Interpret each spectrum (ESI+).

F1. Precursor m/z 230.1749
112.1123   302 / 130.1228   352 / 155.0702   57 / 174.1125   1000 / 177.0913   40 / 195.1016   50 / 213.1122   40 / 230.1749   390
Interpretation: [M+H]+ of C12H23NO3, probably Icaridin, CCC(C)OC(=O)N1CCCCC1CCO. Class: Piperidines. Elutes at 4.1 min.
Annotated peaks: 112.1123 C7H14N+ | 130.1228 C7H16NO+ (*N1CCCCC1CCO) | 174.1125 C8H16NO3+ (*OC(=O)N1CCCCC1CCO) | 230.1749 C12H24NO3+ (precursor)
Structure candidates for C12H23NO3 [M+H]+, most likely first: Icaridin, CCC(C)OC(=O)N1CCCCC1CCO: 0.81 | other: 0.19

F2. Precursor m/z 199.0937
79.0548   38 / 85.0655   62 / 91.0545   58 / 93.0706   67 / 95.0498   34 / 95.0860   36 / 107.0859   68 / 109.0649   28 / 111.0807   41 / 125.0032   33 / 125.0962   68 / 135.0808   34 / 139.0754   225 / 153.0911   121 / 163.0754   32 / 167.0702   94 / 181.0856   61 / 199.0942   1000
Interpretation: Ion formula probably C8H16NaO4+. This scan alone may not settle the call. Elutes at 4.1 min.
Annotated peaks: 79.0548 C6H7+ | 85.0655 C5H9O+ | 91.0545 C7H7+ | 93.0706 C7H9+ | 95.0498 C6H7O+ | 95.0860 C7H11+ | 107.0859 C8H11+ (H5NaO4 lost) | 109.0649 C7H9O+ (CH7NaO3 lost) | 111.0807 C7H11O+ (CH5NaO3 lost) | 125.0962 C8H13O+ (H3NaO3 lost) | 139.0754 C8H11O2+ (H5NaO2 lost) | 199.0942 C8H16NaO4+ (precursor)

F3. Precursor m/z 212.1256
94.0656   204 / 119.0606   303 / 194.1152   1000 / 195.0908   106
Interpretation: Mass differences fit H2O to 194.1152. Elutes at 4.2 min.

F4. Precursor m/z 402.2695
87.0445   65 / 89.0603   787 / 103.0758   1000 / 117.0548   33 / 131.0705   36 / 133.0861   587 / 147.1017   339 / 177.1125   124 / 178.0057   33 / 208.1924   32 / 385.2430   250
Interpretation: [M+NH4]+ of C17H36O9, probably COCCOCCOCCOCCOCCOCCOCCOCCO. Class: Organooxygen compounds. Elutes at 4.2 min.
Annotated peaks: 87.0445 C4H7O2+ | 89.0603 C4H9O2+ | 103.0758 C5H11O2+ (*CCOCCOC) | 133.0861 C6H13O3+ | 147.1017 C7H15O3+ (*CCOCCOCCOC) | 177.1125 C8H17O4+
Structure candidates for C17H36O9 [M+NH4]+, most likely first: COCCOCCOCCOCCOCCOCCOCCOCCO: 0.76 | other: 0.24

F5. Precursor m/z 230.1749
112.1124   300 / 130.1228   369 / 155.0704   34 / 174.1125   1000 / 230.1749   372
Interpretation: [M+H]+ of C12H23NO3, probably Icaridin, CCC(C)OC(=O)N1CCCCC1CCO. Class: Piperidines. Elutes at 4.2 min.
Annotated peaks: 112.1124 C7H14N+ | 130.1228 C7H16NO+ (*N1CCCCC1CCO) | 174.1125 C8H16NO3+ (*OC(=O)N1CCCCC1CCO) | 230.1749 C12H24NO3+ (precursor)
Structure candidates for C12H23NO3 [M+H]+, most likely first: Icaridin, CCC(C)OC(=O)N1CCCCC1CCO: 0.81 | other: 0.19

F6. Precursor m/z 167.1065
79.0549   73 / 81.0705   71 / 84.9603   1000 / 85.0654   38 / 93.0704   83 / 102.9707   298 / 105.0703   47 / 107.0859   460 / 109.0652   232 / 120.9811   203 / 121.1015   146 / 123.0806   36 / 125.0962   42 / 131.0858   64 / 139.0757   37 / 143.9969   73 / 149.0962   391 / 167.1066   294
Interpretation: Ion C10H15O2+, likely [M+H]+ of C10H14O2; structure open. Elutes at 4.2 min.

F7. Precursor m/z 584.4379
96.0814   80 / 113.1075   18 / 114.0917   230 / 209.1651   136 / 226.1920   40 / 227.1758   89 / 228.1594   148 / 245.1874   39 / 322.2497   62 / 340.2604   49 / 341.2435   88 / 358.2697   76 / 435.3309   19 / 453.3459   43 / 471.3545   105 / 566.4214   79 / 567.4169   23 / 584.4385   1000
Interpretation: [M+H]+ of C30H57N5O6, probably NCCCCCC(=O)NCCCCCC(=O)NCCCCCC(=O)NCCCCCC(=O)NCCCCCC(=O)O. Elutes at 4.2 min.
Annotated peaks: 96.0814 C6H10N+ | 113.1075 C6H13N2+ | 114.0917 C6H12NO+ (*C(=O)CCCCCN) | 209.1651 C12H21N2O+ | 226.1920 C12H24N3O+ | 227.1758 C12H23N2O2+ (*C(=O)CCCCCNC(=O)CCCCCN) | 228.1594 C12H22NO3+ (*CCCCCC(=O)NCCCCCC(=O)O) | 245.1874 C12H25N2O3+ (*NCCCCCC(=O)NCCCCCC(=O)O) | 322.2497 C18H32N3O2+ | 340.2604 C18H34N3O3+ (*C(=O)CCCCCNC(=O)CCCCCNC(=O)CCCCCN) | 341.2435 C16H31N5O3+• | 453.3459 C24H45N4O4+ (*C(=O)CCCCCNC(=O)CCCCCNC(=O)CCCCCNC(=O)CCCCCN) | 471.3545 C24H47N4O5+ (*NCCCCCC(=O)NCCCCCC(=O)NCCCCCC(=O)NCCCCCC(=O)O) | 584.4385 C30H58N5O6+ (precursor)
Structure candidates for C30H57N5O6 [M+H]+, most likely first: NCCCCCC(=O)NCCCCCC(=O)NCCCCCC(=O)NCCCCCC(=O)NCCCCCC(=O)O: 0.80 | other: 0.20

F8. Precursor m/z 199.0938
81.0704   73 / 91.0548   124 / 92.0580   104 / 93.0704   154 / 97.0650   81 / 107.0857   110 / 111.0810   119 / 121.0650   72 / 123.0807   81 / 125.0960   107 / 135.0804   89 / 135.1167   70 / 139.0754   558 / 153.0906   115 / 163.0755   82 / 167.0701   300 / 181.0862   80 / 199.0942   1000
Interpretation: Ion formula probably C8H16NaO4+. Elutes at 4.3 min.
Annotated peaks: 81.0704 C6H9+ | 91.0548 C7H7+ | 93.0704 C7H9+ | 97.0650 C6H9O+ | 107.0857 C8H11+ (H5NaO4 lost) | 111.0810 C7H11O+ (CH5NaO3 lost) | 121.0650 C8H9O+ (H7NaO3 lost) | 123.0807 C8H11O+ (H5NaO3 lost) | 125.0960 C8H13O+ (H3NaO3 lost) | 139.0754 C8H11O2+ (H5NaO2 lost) | 199.0942 C8H16NaO4+ (precursor)

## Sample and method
Source given for the study: environmental samples
MS platform: Q Exactive
Preparation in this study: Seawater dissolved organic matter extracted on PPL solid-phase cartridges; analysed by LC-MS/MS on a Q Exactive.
Sample: material: seawater dissolved organic matter (PPL extract); extract: PPL solid phase extraction; setting: coastal survey (MBHUI)
Project: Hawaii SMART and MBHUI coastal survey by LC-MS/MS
